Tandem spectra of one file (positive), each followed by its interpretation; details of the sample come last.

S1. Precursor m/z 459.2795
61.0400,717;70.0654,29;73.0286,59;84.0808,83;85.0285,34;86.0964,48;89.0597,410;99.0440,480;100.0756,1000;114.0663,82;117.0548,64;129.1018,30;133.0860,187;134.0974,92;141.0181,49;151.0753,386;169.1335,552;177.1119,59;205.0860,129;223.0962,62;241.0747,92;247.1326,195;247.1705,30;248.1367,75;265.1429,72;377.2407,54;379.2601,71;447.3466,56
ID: Tentative composition C20H43O11+. A better scan would help confirm this. Some main peaks are unassigned, so the spectrum may be mixed. Retention time: 2.8 min.

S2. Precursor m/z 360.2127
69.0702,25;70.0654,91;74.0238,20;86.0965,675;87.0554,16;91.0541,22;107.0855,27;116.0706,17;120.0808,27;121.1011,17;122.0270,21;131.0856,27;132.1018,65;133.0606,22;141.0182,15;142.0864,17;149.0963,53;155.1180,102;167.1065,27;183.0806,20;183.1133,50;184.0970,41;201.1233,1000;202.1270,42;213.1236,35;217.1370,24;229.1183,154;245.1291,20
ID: [M+H]+ of C16H29N3O6; a weak lead is Asp-Ile-Ile, CCC(C)C(NC(=O)C(NC(=O)C(N)CC(=O)O)C(C)CC)C(=O)O or something close to it. Confidence 0.51. Retention time: 2.8 min.
Annotated peaks: 229.1183: C10H17N2O4+ | 201.1233: C9H17N2O3+ | 184.0970: C9H14NO3+ | 183.1133: C9H15N2O2+ | 155.1180: C8H15N2O+ | 149.0963: C10H13O+ | 132.1018: C6H14NO2+ | 86.0965: C5H12N+ | 70.0654: C4H8N+

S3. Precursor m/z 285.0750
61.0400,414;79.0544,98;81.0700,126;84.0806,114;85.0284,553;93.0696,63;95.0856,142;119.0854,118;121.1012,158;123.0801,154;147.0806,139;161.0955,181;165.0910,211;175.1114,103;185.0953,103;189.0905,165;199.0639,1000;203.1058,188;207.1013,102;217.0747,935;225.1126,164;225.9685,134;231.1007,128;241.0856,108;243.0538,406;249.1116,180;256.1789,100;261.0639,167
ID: Reads as metal adduct ion. Confidence 0.55. Retention time: 2.8 min.

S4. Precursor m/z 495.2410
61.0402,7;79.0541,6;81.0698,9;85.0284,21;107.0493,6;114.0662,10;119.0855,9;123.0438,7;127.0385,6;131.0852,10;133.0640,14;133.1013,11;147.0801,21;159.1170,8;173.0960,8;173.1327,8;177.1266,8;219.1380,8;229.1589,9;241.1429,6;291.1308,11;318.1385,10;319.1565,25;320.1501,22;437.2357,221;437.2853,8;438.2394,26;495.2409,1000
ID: Tentative composition C20H40NaO12+. A better scan would help confirm this. Confidence 0.80. Retention time: 2.8 min.
Annotated peaks: 495.2409: precursor | 437.2357: C18H38NaO10+ | 229.1589: C16H21O+ | 147.0801: C10H11O+ | 133.1013: C10H13+ | 133.0640: C9H9O+ | 131.0852: C10H11+ | 119.0855: C9H11+ | 85.0284: C4H5O2+

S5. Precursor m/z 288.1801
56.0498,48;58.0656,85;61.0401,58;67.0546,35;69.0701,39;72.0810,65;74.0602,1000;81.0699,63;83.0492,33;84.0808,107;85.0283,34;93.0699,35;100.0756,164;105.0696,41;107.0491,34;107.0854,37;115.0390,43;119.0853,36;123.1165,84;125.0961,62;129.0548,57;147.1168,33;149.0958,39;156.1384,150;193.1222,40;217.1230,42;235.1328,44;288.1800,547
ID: Tentative composition C14H26NO5+. Confidence 0.78. Retention time: 2.8 min.
Annotated peaks: 288.1800: precursor | 235.1328: C14H19O3+ | 217.1230: C14H17O2+ | 156.1384: C9H18NO+ | 129.0548: C6H9O3+ | 125.0961: C8H13O+ | 123.1165: C9H15+ | 115.0390: C5H7O3+ | 105.0696: C8H9+ | 100.0756: C5H10NO+ | 84.0808: C5H10N+ | 81.0699: C6H9+ | 74.0602: C3H8NO+ | 72.0810: C4H10N+ | 58.0656: C3H8N+ | 56.0498: C3H6N+

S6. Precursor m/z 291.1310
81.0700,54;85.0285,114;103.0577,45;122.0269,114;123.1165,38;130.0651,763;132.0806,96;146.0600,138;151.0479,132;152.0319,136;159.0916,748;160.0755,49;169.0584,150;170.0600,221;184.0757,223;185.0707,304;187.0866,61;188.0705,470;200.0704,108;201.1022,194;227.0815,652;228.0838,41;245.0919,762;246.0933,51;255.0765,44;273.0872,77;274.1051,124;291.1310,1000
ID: Reads as metal adduct ion. Confidence 0.51. Retention time: 2.8 min.

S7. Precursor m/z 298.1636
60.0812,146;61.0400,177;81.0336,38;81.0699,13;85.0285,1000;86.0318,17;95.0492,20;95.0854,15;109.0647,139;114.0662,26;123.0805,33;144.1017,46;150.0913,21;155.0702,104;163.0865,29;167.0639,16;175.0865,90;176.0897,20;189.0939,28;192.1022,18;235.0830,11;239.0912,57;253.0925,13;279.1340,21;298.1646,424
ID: Tentative composition C15H24NO5+. This ion alone may not settle the call. Confidence 0.87. Retention time: 2.8 min.
Annotated peaks: 298.1646: precursor | 239.0912: C12H15O5+ | 155.0702: C8H11O3+ | 144.1017: C7H14NO2+ | 109.0647: C7H9O+ | 85.0285: C4H5O2+ | 60.0812: C3H10N+

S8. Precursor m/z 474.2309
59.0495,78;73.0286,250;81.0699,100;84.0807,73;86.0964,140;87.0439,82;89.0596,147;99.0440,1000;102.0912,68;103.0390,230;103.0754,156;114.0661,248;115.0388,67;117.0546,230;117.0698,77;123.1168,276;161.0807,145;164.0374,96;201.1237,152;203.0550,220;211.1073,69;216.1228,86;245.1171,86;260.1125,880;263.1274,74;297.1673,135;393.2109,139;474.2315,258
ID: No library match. No confident formula. Small ions: 123.1168 C9H15+, 117.0698 C9H9+, 117.0546 C5H9O3+, 115.0388 C5H7O3+, 114.0661 C4H8N3O+, 103.0754 C5H11O2+, 103.0390 C4H7O3+, 102.0912 C5H12NO+, 99.0440 C5H7O2+, 89.0596 C4H9O2+, 87.0439 C4H7O2+, 86.0964 C5H12N+, 84.0807 C5H10N+, 81.0699 C6H9+, 73.0286 C3H5O2+, 59.0495 C3H7O+. Retention time: 2.8 min.

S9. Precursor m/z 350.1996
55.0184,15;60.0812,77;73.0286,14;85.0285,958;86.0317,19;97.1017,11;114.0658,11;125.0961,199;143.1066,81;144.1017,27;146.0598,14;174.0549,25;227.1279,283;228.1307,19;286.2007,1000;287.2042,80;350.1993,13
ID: Tentative composition C16H32NO5S+. Confidence 0.52. Retention time: 2.8 min.
Annotated peaks: 350.1993: precursor | 286.2007: C15H28NO4+ | 227.1279: C12H19O4+ | 143.1066: C8H15O2+ | 125.0961: C8H13O+ | 85.0285: C4H5O2+ | 60.0812: C3H10N+

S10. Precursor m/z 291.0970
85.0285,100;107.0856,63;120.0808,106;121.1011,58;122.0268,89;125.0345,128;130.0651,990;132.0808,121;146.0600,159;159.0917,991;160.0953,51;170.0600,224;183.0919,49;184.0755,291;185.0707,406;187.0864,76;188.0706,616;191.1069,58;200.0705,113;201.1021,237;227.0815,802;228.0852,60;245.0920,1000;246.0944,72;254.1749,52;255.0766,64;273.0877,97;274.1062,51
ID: [M+H]+ of C14H14N2O5; best candidate, uncertain: Malonyltryptophan, O=C(O)CC(=O)NC(Cc1c[nH]c2ccccc12)C(=O)O. Confidence 0.66. Retention time: 2.8 min.
Annotated peaks: 273.0877: C14H13N2O4+ | 255.0766: C14H11N2O3+ | 245.0920: C13H13N2O3+ | 227.0815: C13H11N2O2+ | 201.1021: C12H13N2O+ | 200.0705: C12H10NO2+ | 191.1069: C12H15O2+ | 188.0706: C11H10NO2+ | 187.0864: C11H11N2O+ | 185.0707: C11H9N2O+ | 184.0755: C12H10NO+ | 183.0919: C12H11N2+ | 170.0600: C11H8NO+ | 159.0917: C10H11N2+ | 146.0600: C9H8NO+ | 132.0808: C9H10N+ | 130.0651: C9H8N+ | 125.0345: C5H5N2O2+ | 120.0808: C8H10N+ | 107.0856: C8H11+ | 85.0285: C4H5O2+
Possible structures for C14H14N2O5 [M+H]+ (probability): Malonyltryptophan, O=C(O)CC(=O)NC(Cc1c[nH]c2ccccc12)C(=O)O 66% | something else 34%

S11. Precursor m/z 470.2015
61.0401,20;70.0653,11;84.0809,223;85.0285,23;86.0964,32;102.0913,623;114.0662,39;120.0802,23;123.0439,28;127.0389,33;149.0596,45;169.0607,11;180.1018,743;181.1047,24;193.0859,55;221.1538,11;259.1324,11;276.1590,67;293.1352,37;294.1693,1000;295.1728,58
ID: Tentative composition C22H32NO10+. Confidence 0.66. Retention time: 2.8 min.
Annotated peaks: 294.1693: C16H24NO4+ | 276.1590: C16H22NO3+ | 193.0859: C11H13O3+ | 180.1018: C10H14NO2+ | 149.0596: C9H9O2+ | 102.0913: C5H12NO+ | 84.0809: C5H10N+

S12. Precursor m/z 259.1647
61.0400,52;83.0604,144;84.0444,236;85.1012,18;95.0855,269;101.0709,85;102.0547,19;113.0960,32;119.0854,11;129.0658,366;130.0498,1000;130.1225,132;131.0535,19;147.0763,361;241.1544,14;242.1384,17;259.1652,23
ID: [M+H]+ of C12H22N2O4; a weak lead is 4-methylhexanoylglutamine, CCC(C)CCC(=O)NC(CCC(N)=O)C(=O)O or something close to it. Confidence 0.53. Retention time: 2.9 min.
Annotated peaks: 259.1652: precursor | 147.0763: C5H11N2O3+ | 130.1225: C7H16NO+ | 130.0498: C5H8NO3+ | 129.0658: C5H9N2O2+ | 101.0709: C4H9N2O+ | 95.0855: C7H11+ | 84.0444: C4H6NO+ | 83.0604: C4H7N2+
Possible structures for C12H22N2O4 [M+H]+ (probability): Gln-C7:0, CCCCCCC(=O)NC(CCC(N)=O)C(=O)O 30% | 4-methylhexanoylglutamine, CCC(C)CCC(=O)NC(CCC(N)=O)C(=O)O 14% | CC(C)CCCC(=O)NC(CCC(N)=O)C(=O)O (in silico) 4% | something else 52%

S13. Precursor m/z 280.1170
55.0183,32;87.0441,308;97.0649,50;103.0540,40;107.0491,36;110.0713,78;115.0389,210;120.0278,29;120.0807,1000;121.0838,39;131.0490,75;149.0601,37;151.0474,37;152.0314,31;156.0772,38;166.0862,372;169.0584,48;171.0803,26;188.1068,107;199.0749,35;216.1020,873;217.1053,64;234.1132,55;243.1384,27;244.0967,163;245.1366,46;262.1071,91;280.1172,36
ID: [M+H]+ of C14H17NO5; best candidate, uncertain: 5-[[(1S)-1-carboxy-2-phenylethyl]amino]-5-oxopentanoic acid, O=C(O)CCCC(=O)NC(Cc1ccccc1)C(=O)O. Confidence 0.60. Retention time: 2.9 min.
Annotated peaks: 280.1172: precursor | 262.1071: C14H16NO4+ | 244.0967: C14H14NO3+ | 234.1132: C13H16NO3+ | 216.1020: C13H14NO2+ | 188.1068: C12H14NO+ | 166.0862: C9H12NO2+ | 131.0490: C9H7O+ | 120.0807: C8H10N+ | 115.0389: C5H7O3+ | 97.0649: C6H9O+ | 87.0441: C4H7O2+
Possible structures for C14H17NO5 [M+H]+ (probability): 5-[[(1S)-1-carboxy-2-phenylethyl]amino]-5-oxopentanoic acid, O=C(O)CCCC(=O)NC(Cc1ccccc1)C(=O)O 60% | something else 40%

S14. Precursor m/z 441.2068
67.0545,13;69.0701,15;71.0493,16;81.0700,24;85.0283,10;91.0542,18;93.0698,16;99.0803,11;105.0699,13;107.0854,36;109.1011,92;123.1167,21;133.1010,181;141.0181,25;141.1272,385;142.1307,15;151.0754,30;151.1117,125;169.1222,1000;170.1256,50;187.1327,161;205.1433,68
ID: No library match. Candidate ion formulas, none certain: C29H29O4+, score 0.12. Small ions: 169.1222 C10H17O2+, 151.1117 C10H15O+, 141.1272 C9H17O+, 133.1010 C10H13+, 109.1011 C8H13+. Retention time: 2.9 min.

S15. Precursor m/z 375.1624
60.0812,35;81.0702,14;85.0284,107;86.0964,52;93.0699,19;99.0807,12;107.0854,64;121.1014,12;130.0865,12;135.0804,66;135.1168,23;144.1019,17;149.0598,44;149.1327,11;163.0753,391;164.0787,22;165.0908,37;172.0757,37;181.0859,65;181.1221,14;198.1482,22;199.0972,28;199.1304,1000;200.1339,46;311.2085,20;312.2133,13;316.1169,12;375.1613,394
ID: C15H28NaO9+; most likely C15H28O9 as [M+Na]+. No structure assigned. Likely class: Organooxygen compounds. This ion alone may not settle the call. Confidence 0.88. Retention time: 2.9 min.
Annotated peaks: 375.1613: precursor | 199.1304: C9H20NaO3+ | 181.0859: C10H13O3+ | 163.0753: C10H11O2+ | 149.0598: C9H9O2+ | 135.0804: C9H11O+ | 107.0854: C8H11+ | 85.0284: C4H5O2+

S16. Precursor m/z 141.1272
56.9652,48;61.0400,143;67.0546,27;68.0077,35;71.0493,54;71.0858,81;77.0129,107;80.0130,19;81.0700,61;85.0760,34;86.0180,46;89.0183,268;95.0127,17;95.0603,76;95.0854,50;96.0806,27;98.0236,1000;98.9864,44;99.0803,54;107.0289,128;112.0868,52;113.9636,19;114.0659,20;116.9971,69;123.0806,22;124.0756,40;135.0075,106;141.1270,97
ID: C9H17O+; most likely C9H16O as [M+H]+. No structure assigned. Some main peaks are unassigned, so the spectrum may be mixed. Retention time: 2.9 min.

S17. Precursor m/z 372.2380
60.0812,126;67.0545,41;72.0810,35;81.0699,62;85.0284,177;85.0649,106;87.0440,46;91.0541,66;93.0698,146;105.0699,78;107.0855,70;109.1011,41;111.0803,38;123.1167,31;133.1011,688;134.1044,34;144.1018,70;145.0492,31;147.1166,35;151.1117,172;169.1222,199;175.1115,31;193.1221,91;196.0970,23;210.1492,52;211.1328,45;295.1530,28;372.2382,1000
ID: C19H34NO6+; most likely C19H33NO6 as [M+H]+. No structure assigned. A better scan would help confirm this. Confidence 0.79. Retention time: 2.9 min.
Annotated peaks: 372.2382: precursor | 295.1530: C16H23O5+ | 211.1328: C12H19O3+ | 210.1492: C12H20NO2+ | 193.1221: C12H17O2+ | 175.1115: C12H15O+ | 169.1222: C10H17O2+ | 151.1117: C10H15O+ | 147.1166: C11H15+ | 145.0492: C6H9O4+ | 144.1018: C7H14NO2+ | 133.1011: C10H13+ | 123.1167: C9H15+ | 111.0803: C7H11O+ | 109.1011: C8H13+ | 107.0855: C8H11+ | 105.0699: C8H9+ | 93.0698: C7H9+ | 91.0541: C7H7+ | 87.0440: C4H7O2+ | 85.0649: C5H9O+ | 85.0284: C4H5O2+ | 81.0699: C6H9+ | 72.0810: C4H10N+ | 67.0545: C5H7+ | 60.0812: C3H10N+

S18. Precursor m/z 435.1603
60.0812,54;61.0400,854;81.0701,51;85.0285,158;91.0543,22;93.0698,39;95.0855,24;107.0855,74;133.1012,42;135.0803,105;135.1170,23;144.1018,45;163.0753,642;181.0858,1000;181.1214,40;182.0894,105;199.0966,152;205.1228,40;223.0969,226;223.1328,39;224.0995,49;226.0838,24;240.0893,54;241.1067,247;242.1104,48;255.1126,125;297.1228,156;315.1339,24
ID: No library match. Candidate ion formulas, none certain: C17H27N2O11+, score 0.63. The first would be C17H26N2O11 as [M+H]+. Under C17H27N2O11+: peaks explained: 255.1126 C15H15N2O2+, 241.1067 C12H17O5+, 223.0969 C12H15O4+, 199.0966 C10H15O4+, 181.1214 C11H17O2+, 181.0858 C10H13O3+, 163.0753 C10H11O2+, 144.1018 C7H14NO2+, 135.0803 C9H11O+, 133.1012 C10H13+, 107.0855 C8H11+, 85.0285 C4H5O2+, 81.0701 C6H9+, 60.0812 C3H10N+. Retention time: 2.9 min.

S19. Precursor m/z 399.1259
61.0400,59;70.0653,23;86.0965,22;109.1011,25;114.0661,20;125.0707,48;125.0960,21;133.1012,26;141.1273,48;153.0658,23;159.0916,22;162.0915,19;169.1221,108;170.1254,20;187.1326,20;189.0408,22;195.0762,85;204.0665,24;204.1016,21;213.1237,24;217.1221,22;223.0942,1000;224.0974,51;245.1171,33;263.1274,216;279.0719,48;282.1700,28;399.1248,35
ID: C16H24NaO10+; most likely C16H24O10 as [M+Na]+. No structure assigned. A better scan would help confirm this. Confidence 0.75. Retention time: 2.9 min.
Annotated peaks: 399.1248: precursor | 279.0719: C10H15O9+ | 263.1274: C15H19O4+ | 223.0942: C10H16NaO4+ | 169.1221: C10H17O2+ | 141.1273: C9H17O+

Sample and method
Organism: Homo sapiens
Mass spectrometer: Q Exactive
This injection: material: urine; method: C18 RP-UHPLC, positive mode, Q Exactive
Title: IIN - Seed Urine Data
Repository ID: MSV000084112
